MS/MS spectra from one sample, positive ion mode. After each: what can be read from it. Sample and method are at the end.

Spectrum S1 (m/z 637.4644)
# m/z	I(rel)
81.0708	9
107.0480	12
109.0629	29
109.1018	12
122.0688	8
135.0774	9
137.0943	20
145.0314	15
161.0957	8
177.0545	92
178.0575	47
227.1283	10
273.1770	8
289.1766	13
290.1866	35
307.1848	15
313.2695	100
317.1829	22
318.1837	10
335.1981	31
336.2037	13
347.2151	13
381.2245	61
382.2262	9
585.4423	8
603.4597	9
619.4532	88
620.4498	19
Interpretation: Neutral losses: H2O to 619.4532. Observed at 14.8 min.

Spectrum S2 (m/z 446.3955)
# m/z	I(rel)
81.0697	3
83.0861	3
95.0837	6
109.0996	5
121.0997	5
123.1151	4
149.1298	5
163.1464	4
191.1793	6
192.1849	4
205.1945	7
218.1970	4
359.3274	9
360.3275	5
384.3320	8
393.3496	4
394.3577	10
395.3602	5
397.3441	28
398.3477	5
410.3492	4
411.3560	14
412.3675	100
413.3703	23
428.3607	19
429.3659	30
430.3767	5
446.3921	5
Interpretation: Likely formula C29H48O2 ([M+NH4]+, ion C29H52NO2+). Observed at 14.8 min.
Peak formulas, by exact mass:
446.3921 = C29H52NO2+ precursor
428.3607 = C29H48O2+•
412.3675 = C29H48O+•
397.3441 = C28H45O+ (CH7NO lost)
394.3577 = C29H46+•
393.3496 = C29H45+ (2 H2O + NH3 lost)
359.3274 = C25H43O+ (C4H9NO lost)
205.1945 = C15H25+
163.1464 = C12H19+
109.0996 = C8H13+

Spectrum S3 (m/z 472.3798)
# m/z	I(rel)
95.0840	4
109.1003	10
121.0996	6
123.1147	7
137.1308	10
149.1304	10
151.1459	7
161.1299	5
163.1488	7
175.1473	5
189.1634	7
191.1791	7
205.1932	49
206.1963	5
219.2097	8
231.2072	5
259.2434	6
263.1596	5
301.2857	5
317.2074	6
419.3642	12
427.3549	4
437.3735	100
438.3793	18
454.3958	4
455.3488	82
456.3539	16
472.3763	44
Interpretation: By mass alone: 109.1003 C8H13+. Observed at 14.8 min.

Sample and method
Sample origin: Euphorbia abdelkuri
Acquired on: maXis
Study design: Pooled ethyl acetate extracts of 43 Euphorbia species from a botanical garden greenhouse were profiled by LC-MS/MS to compare specialized metabolite diversity across species and subgeneric clades. The design is a species survey with one pooled extract per species.
This injection: method: LC-MS/MS reverse phase C18, ESI positive, qTOF maXis II; material: whole plant, pooled specimens; setting: botanical garden greenhouse; extract: ethyl acetate then acetonitrile
Title: Metabolomic profiles of 43 Euphorbia species
